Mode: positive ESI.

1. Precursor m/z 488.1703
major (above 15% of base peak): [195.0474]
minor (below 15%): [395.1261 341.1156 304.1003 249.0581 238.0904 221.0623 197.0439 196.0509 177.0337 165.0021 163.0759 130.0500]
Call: Tentative formulas, best first: C20H30N3O9S+ (score 0.66, explains 90%). The first would be C20H29N3O9S as [M+H]+. Assuming C20H30N3O9S+: assigned ions: 395.1261 C18H23N2O6S+, 238.0904 C12H16NO2S+, 221.0623 C12H13O2S+, 197.0439 C9H9O5+, 195.0474 C10H11O2S+, 163.0759 C10H11O2+, 130.0500 C5H8NO3+. Retention time: 146 s.

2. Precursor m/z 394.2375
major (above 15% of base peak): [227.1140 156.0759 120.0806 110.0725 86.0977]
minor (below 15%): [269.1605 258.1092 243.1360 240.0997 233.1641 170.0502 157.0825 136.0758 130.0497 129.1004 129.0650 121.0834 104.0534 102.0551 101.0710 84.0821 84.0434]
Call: Best ion formula, uncertain: C25H32NO3+. Retention time: 179 s.
Peak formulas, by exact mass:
102.0551: C4H8NO2+
120.0806: C8H10N+
130.0497: C5H8NO3+
136.0758: C8H10NO+

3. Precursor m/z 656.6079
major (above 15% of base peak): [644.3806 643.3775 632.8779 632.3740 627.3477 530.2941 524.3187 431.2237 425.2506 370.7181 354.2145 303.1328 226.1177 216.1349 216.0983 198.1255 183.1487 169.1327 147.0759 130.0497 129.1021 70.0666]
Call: Low-mass fragments fit 130.0497 C5H8NO3+, 129.1021 C6H13N2O+. Retention time: 188 s.

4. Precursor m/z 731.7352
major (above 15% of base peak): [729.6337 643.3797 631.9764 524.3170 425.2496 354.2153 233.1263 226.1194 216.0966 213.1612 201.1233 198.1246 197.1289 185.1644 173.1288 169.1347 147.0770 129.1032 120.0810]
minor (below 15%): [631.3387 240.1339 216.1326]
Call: Low-mass fragments fit 173.1288 C8H17N2O2+, 120.0810 C8H10N+. Retention time: 196 s.

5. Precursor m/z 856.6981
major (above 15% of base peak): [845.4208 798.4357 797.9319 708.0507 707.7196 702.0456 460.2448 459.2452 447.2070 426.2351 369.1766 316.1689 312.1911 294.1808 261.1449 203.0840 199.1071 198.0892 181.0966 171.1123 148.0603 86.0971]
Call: Low-mass fragments fit 171.1123 C8H15N2O2+, 148.0603 C5H10NO4+. Retention time: 208 s.

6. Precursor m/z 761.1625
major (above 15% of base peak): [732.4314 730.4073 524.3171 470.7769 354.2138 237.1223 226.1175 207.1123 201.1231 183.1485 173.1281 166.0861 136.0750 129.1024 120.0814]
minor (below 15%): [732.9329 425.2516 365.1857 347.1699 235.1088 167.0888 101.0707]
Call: Low-mass fragments fit 173.1281 C8H17N2O2+, 129.1024 C6H13N2O+, 101.0707 C4H9N2O+. Retention time: 211 s.

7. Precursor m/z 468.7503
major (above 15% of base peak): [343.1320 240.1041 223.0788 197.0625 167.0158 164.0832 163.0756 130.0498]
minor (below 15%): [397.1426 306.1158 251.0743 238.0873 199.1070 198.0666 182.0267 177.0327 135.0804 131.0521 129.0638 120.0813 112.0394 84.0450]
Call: Low-mass fragments fit 130.0498 C5H8NO3+, 112.0394 C5H6NO2+. Retention time: 213 s.

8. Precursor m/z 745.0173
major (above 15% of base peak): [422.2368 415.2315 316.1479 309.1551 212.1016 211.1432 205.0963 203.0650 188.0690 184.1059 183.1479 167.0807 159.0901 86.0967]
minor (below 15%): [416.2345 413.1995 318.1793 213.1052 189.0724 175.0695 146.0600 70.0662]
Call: Low-mass fragments fit 86.0967 C5H12N+. Retention time: 224 s.

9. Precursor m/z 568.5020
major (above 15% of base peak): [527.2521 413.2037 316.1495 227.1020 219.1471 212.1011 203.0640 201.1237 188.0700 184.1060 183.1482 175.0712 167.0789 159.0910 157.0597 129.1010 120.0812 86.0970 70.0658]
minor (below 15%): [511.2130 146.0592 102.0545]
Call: Low-mass fragments fit 120.0812 C8H10N+, 102.0545 C4H8NO2+. Retention time: 224 s.

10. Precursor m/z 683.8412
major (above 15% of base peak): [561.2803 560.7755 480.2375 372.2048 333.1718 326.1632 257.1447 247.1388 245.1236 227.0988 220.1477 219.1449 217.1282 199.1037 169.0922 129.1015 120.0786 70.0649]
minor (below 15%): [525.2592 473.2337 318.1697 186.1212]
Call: Low-mass fragments fit 70.0649 C4H8N+. Retention time: 242 s.

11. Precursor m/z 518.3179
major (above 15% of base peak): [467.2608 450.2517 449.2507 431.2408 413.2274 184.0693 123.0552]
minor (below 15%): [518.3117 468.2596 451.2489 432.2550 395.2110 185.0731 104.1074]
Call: Best ion formula, uncertain: C22H48NO12+. This spectrum alone may not be enough to confirm it. Retention time: 360 s.

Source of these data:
Species: Mus musculus
Acquired on: impact
Study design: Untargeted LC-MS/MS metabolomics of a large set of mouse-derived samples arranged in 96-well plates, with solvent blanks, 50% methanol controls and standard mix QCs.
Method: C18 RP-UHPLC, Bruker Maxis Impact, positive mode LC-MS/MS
Tags: GNPS, Metabolomics, mus musculus
Repository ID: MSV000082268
